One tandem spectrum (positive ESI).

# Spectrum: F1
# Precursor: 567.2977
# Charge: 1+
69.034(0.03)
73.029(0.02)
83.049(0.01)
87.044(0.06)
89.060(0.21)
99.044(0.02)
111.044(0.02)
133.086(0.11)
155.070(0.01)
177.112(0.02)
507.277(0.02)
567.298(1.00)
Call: Ion C24H48NaO13+, likely [M+Na]+ of C24H48O13; structure open. This ion alone may not settle the call. Estimated probability 0.77. RT = 195 s

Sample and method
Organism or sample type: Homo sapiens
Mass spectrometer: Q Exactive
Study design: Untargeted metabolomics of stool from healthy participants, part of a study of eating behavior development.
Sample: clinical group: healthy; method: C18 RP-UHPLC, Q Exactive, positive mode; extract: ethanol-water (9:1); material: stool
Title: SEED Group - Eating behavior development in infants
